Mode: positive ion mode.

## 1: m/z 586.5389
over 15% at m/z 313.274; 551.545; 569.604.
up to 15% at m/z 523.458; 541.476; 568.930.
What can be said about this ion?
Ion formula probably C35H72NO5+. Retention time: 3574 s.

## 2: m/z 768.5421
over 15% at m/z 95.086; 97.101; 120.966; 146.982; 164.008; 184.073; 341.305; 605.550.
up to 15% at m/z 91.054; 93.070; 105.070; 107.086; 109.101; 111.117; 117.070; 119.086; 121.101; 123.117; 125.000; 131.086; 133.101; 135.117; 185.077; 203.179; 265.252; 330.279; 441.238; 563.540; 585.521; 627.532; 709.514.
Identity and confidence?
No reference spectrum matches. No confident formula. By mass alone: 133.101 C10H13+, 123.117 C9H15+, 121.101 C9H13+, 119.086 C9H11+, 111.117 C8H15+, 109.101 C8H13+, 105.070 C8H9+, 97.101 C7H13+, 95.086 C7H11+, 93.070 C7H9+, 91.054 C7H7+. Retention time: 3556 s.

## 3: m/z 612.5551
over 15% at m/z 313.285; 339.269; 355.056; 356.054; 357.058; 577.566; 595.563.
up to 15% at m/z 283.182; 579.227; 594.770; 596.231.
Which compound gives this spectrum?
Ion formula probably C37H74NO5+. Some main peaks are unassigned, so the spectrum may be mixed. Retention time: 3594 s.

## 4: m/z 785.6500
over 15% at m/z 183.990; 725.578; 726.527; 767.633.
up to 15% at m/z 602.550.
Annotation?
Ion formula probably C45H90N2O6P+. This scan alone may not settle the call. Some main peaks are unassigned, so the spectrum may be mixed. Retention time: 3545 s.

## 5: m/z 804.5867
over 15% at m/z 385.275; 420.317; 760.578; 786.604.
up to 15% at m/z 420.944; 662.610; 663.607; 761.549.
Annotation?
Ion formula C47H83NO7P+; adduct and structure open. This scan alone may not settle the call. Retention time: 3576 s.

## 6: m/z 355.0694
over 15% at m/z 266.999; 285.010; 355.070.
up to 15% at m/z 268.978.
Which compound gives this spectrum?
Reads as siloxane background ion. Estimated probability 0.95. Retention time: 3544 s.

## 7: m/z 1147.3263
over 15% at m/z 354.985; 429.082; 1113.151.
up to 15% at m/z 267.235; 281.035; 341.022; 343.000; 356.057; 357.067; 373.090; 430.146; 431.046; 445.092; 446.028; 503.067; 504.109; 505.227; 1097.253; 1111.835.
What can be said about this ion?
Ion formula probably C54H60NaO26+. Some main peaks are unassigned, so the spectrum may be mixed. Retention time: 3531 s.

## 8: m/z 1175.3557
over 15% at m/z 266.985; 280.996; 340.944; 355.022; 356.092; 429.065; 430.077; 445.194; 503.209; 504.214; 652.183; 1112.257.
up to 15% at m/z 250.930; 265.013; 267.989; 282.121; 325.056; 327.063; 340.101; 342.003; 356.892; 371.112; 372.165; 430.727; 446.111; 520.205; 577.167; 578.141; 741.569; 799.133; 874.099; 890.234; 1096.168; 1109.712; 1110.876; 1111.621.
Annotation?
Ion formula probably C56H64NaO26+. Estimated probability 0.52. Retention time: 3534 s.
Fragment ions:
325.056 C14H13O9+
327.063 C19H12NaO4+
340.944 C2H6NaO18+
371.112 C20H19O7+
503.209 C21H36NaO12+

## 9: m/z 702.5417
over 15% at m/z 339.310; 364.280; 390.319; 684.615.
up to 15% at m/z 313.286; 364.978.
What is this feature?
Ion formula C39H77NO7P+; adduct and structure open. This scan alone may not settle the call. Retention time: 3543 s.

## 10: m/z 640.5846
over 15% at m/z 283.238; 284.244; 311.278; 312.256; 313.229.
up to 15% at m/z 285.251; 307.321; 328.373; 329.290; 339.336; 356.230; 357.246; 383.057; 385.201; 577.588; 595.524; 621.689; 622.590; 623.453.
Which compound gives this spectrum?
Ion formula C39H78NO5+; adduct and structure open. This scan alone may not settle the call. Some main peaks are unassigned, so the spectrum may be mixed. Retention time: 3601 s.

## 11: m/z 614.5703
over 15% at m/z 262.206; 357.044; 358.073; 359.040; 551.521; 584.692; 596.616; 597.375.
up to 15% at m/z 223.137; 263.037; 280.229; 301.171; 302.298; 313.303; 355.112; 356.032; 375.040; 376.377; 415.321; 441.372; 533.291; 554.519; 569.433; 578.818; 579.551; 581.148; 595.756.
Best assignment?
Ion formula probably C37H76NO5+. This scan alone may not settle the call. Some main peaks are unassigned, so the spectrum may be mixed. Retention time: 3579 s.

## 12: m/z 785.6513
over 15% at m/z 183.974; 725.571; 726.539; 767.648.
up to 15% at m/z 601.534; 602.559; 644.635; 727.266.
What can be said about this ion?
Ion formula probably C45H90N2O6P+. Retention time: 3608 s.

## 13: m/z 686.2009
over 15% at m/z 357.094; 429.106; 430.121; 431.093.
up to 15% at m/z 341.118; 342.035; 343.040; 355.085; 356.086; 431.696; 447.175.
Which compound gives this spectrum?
Reads as siloxane background ion. This scan alone may not settle the call. Estimated probability 0.93. Retention time: 3589 s.

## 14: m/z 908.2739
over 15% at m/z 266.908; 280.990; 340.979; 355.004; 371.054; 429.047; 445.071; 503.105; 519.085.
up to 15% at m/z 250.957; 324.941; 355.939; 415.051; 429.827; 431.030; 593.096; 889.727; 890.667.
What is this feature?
Reads as siloxane background ion. This scan alone may not settle the call. Estimated probability 0.93. Retention time: 3597 s.

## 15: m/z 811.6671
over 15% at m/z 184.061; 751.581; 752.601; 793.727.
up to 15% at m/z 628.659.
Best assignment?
Ion formula probably C47H92N2O6P+. This ion alone may not settle the call. Retention time: 3559 s.

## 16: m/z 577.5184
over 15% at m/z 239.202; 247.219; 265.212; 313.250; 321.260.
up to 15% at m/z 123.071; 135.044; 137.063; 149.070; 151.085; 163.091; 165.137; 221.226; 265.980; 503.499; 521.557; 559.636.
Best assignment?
Ion formula C37H69O4+; adduct and structure open. This scan alone may not settle the call. Retention time: 3597 s.

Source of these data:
Species: Mus musculus
Mass spectrometer: LTQ Orbitrap Velos Pro
Study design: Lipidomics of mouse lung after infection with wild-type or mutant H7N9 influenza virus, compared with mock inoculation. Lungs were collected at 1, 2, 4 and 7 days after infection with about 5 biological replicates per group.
Time: 2 days
Material: lung
Method: lipidomics LC-MS/MS positive mode, LTQ Orbitrap Velos Pro
Data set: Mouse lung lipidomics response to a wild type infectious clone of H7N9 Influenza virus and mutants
